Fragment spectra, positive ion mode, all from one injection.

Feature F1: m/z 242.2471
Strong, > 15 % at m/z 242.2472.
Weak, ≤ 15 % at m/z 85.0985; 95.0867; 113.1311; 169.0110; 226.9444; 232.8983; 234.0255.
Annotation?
Best ion formula, uncertain: C15H32NO+. A better scan would help confirm this. RT = 416 s

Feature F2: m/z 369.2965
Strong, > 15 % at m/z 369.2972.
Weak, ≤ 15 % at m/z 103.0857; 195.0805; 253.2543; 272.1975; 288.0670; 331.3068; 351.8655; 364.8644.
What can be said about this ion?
The ion is C20H42NaO4+. This ion alone may not settle the call. RT = 438 s

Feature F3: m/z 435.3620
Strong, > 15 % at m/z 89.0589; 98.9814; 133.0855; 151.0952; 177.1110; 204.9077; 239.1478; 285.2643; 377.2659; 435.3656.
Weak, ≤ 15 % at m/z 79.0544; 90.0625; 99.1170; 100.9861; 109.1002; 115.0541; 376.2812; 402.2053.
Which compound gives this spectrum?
Low-mass fragments fit 115.0541 C9H7+, 109.1002 C8H13+, 99.1170 C7H15+, 89.0589 C4H9O2+, 79.0544 C6H7+. Possible markers: 89.0589 (polyethylene glycol unit). Formula: undetermined. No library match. RT = 437 s

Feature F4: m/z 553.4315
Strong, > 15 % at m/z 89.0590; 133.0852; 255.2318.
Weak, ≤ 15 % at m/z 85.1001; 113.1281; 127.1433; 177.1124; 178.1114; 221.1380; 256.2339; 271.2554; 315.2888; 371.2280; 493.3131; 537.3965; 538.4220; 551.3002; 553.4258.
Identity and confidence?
Ion C29H61O9+, likely [M+H]+ of C29H60O9; structure open. Likely class: Organooxygen compounds. RT = 413 s.
Peaks:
553.4258 = C29H61O9+ precursor
537.3965 = C28H57O9+ (CH4 lost)
371.2280 = C16H35O9+ (C13H26 lost)
255.2318 = C16H31O2+
221.1380 = C10H21O5+
177.1124 = C8H17O4+
133.0852 = C6H13O3+
89.0590 = C4H9O2+
85.1001 = C6H13+
Possible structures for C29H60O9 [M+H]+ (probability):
CCCCCCCCCCCCCOCCOCCOCCOCCOCCOCCOCCOCCO, p=0.42
not listed, p=0.58

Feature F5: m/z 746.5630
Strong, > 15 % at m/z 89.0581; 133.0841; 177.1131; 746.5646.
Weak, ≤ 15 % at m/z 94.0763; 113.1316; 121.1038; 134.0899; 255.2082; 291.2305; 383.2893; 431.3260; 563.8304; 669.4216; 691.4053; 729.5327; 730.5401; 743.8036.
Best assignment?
Best ion formula, uncertain: C37H80NO13+. A better scan would help confirm this. RT = 409 s

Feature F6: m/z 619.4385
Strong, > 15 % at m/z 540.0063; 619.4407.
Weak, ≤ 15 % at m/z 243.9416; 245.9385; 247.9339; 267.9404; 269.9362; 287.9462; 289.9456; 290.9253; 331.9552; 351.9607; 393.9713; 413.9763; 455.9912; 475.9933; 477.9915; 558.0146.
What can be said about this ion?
Best ion formula, uncertain: C31H64NaO10+. This ion alone may not settle the call. RT = 410 s

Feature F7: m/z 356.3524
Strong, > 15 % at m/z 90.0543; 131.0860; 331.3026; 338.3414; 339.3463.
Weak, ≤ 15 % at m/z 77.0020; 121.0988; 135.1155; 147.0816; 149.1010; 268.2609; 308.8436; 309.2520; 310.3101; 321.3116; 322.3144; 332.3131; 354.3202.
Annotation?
The ion is C22H46NO2+. A better scan would help confirm this. RT = 425 s

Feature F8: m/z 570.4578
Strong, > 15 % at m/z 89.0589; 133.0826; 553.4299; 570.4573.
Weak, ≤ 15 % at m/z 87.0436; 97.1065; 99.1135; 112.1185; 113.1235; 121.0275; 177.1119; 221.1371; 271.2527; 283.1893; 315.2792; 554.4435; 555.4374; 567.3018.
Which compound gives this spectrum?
Best ion formula, uncertain: C29H64NO9+. RT = 414 s.
Peaks:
570.4573 = C29H64NO9+ precursor
553.4299 = C29H61O9+ (NH3 lost)
283.1893 = C16H27O4+
221.1371 = C10H21O5+
177.1119 = C8H17O4+
121.0275 = C7H5O2+
89.0589 = C4H9O2+
87.0436 = C4H7O2+

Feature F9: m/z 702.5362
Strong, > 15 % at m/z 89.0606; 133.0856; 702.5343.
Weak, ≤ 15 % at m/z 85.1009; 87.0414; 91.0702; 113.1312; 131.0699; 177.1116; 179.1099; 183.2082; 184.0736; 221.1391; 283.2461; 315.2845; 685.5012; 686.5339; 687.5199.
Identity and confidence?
Best ion formula, uncertain: C35H76NO12+. A better scan would help confirm this. RT = 409 s

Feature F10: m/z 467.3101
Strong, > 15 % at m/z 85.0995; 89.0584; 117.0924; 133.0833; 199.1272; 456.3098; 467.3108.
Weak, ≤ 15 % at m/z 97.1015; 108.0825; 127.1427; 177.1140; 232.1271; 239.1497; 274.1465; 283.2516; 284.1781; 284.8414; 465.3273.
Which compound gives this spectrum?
Best ion formula, uncertain: C23H48O7P+. A better scan would help confirm this. RT = 442 s

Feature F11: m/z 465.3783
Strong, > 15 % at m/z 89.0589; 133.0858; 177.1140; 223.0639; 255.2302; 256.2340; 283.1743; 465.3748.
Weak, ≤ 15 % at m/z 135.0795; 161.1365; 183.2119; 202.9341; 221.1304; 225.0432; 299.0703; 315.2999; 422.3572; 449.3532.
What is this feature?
Best ion formula, uncertain: C25H53O7+. RT = 416 s.
Peaks:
465.3748 = C25H53O7+ precursor
283.1743 = C12H27O7+ (C13H26 lost)
255.2302 = C16H31O2+
135.0795 = C9H11O+
Possible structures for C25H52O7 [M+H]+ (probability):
CCCCCCCCCCCCCOCCOCCOCCOCCOCCOCCO, p=0.18
CCCCCCCOCCOCCOCCOCCOCCOCCOCCCCCC, p=0.08
CCCCCCCCC(CCCC)OCCOCCOCCOCCOCCOCCO, p=0.06
CCCCCCC(CCCCC)COCCOCCOCCOCCOCCOCCO, p=0.06
CCCCCCCCCCCCCCOCC(O)COCCOCCOCCOCCO, p=0.05
not listed, p=0.57

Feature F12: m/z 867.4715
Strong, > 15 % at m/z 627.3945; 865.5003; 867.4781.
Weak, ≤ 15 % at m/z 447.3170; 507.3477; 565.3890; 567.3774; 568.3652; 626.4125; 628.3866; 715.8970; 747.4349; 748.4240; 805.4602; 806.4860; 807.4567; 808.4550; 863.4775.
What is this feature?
Formula: undetermined. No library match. RT = 421 s

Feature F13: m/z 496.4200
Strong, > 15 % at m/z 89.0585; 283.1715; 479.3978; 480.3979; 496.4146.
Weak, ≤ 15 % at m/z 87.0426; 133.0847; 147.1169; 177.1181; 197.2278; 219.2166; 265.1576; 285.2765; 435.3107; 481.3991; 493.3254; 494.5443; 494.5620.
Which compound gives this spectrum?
Best ion formula, uncertain: C26H58NO7+. A better scan would help confirm this. RT = 436 s

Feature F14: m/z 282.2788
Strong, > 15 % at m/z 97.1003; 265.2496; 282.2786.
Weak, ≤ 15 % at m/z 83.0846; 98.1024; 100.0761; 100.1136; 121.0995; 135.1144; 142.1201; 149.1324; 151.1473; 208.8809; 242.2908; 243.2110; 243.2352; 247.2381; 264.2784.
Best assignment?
Probably FA 18:1 amide, C18H35NO, as [M+H]+. RT = 430 s

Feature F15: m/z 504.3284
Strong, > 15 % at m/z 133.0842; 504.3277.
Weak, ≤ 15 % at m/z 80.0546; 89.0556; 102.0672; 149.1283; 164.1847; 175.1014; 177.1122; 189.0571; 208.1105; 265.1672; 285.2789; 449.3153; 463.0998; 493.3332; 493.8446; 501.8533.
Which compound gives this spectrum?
Formula: undetermined. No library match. RT = 421 s

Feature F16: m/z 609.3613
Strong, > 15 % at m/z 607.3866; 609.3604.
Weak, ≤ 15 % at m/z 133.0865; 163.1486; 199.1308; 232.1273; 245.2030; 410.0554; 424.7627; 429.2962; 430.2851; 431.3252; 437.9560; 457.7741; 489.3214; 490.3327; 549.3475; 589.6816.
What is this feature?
Mass differences fit C6H12O6 to 429.2962. Low-mass fragments fit 163.1486 C12H19+, 133.0865 C6H13O3+. Possible markers: 133.0865 (polyethylene glycol unit). Formula: undetermined. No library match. RT = 420 s

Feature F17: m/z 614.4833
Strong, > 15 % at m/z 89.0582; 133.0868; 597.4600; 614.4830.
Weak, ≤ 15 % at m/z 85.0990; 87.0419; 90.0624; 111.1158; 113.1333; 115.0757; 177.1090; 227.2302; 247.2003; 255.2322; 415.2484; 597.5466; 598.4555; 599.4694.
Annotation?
Best ion formula, uncertain: C31H68NO10+. A better scan would help confirm this. RT = 412 s

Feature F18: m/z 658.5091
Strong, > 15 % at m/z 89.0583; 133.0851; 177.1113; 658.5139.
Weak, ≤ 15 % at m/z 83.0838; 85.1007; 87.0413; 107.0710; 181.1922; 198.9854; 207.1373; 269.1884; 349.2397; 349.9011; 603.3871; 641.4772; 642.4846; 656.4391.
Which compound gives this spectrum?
Low-mass fragments fit 107.0710 C4H11O3+, 85.1007 C6H13+. Formula: undetermined. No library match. RT = 411 s

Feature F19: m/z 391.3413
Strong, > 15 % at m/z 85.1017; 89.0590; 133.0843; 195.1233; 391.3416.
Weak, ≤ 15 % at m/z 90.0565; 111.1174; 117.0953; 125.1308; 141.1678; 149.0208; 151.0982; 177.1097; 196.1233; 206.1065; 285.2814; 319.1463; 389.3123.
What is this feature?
Ion C22H47O5+, likely [M+H]+ of C22H46O5; structure open. A better scan would help confirm this. RT = 437 s.
Peaks:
391.3416 = C22H47O5+ precursor
195.1233 = C8H19O5+ (C14H28 lost)
111.1174 = C8H15+
85.1017 = C6H13+
Possible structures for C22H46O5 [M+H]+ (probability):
2-[2-[2-(2-tetradecoxyethoxy)ethoxy]ethoxy]ethanol, CCCCCCCCCCCCCCOCCOCCOCCOCCO, p=0.29
2-[2-[2-(2-tetradecan-6-yloxyethoxy)ethoxy]ethoxy]ethanol, CCCCCCCCC(CCCCC)OCCOCCOCCOCCO, p=0.04
not listed, p=0.67

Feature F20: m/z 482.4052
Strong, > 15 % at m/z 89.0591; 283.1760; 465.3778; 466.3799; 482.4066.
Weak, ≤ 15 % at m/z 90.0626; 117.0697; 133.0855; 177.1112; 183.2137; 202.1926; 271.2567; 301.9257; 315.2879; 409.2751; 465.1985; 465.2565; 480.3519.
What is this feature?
Ion C25H56NO7+, likely [M+NH4]+ of C25H52O7; structure open. Likely class: Organooxygen compounds. RT = 416 s.
Peaks:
482.4066 = C25H56NO7+ precursor
465.3778 = C25H53O7+ (NH3 lost)
283.1760 = C12H27O7+ (C13H29N lost)
117.0697 = C9H9+
Possible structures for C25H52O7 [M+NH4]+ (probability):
CCCCCCCCCCCCCOCCOCCOCCOCCOCCOCCO, p=0.33
CC(C)CCCCCCCCCCOCCOCCOCCOCCOCCOCCO, p=0.15
not listed, p=0.52

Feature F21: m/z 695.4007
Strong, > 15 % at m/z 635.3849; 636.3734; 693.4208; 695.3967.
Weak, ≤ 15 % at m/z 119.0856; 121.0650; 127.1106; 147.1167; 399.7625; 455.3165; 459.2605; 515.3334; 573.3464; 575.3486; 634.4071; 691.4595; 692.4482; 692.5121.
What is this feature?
Best ion formula, uncertain: C35H60NaO12+. A better scan would help confirm this. RT = 420 s

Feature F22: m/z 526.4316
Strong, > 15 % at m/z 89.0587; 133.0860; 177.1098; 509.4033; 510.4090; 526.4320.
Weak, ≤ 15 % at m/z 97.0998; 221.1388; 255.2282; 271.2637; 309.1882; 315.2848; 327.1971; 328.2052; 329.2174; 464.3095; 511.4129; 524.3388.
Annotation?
Ion C27H60NO8+, likely [M+NH4]+ of C27H56O8; structure open. A better scan would help confirm this. RT = 413 s.
Peaks:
526.4320 = C27H60NO8+ precursor
509.4033 = C27H57O8+ (NH3 lost)
271.2637 = C17H35O2+
Possible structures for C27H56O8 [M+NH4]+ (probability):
CCCCCCCCCCCC(C)OCCOCCOCCOCCOCCOCCOCCO (in silico), p=0.06
CCCCCCCCCCCCCOCCOCCOCCOCCOCCOCCOCCO, p=0.05
not listed, p=0.89

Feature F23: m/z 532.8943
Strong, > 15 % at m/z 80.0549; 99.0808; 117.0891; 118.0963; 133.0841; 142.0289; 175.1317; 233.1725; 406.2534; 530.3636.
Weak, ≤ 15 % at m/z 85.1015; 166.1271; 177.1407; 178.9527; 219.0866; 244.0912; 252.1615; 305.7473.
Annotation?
Low-mass fragments fit 118.0963 C4H12N3O+, 99.0808 C6H11O+, 85.1015 C6H13+. Formula: undetermined. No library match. RT = 419 s

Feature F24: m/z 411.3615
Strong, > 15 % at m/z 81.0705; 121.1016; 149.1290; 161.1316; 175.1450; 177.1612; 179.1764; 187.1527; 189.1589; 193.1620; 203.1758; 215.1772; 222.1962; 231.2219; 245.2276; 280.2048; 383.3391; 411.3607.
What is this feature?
The ion is C29H47O+. Much of the strong signal is not assigned to this ion. RT = 440 s

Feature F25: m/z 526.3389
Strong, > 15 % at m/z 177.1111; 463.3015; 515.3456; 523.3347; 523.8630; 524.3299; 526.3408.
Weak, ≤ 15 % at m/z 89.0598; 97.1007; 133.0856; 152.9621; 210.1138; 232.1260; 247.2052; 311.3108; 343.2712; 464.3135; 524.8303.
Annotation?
Low-mass fragments fit 97.1007 C7H13+, 89.0598 C4H9O2+. Possible markers: 89.0598 (polyethylene glycol unit). Formula: undetermined. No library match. RT = 421 s

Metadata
Species: Homo sapiens
Acquired on: maXis
Study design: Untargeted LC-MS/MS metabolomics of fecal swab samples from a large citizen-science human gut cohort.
Sample metadata: extract: 90% ethanol, resuspended in 50% methanol; clinical group: healthy; material: feces
Project: AmericanGut3K dataset
MassIVE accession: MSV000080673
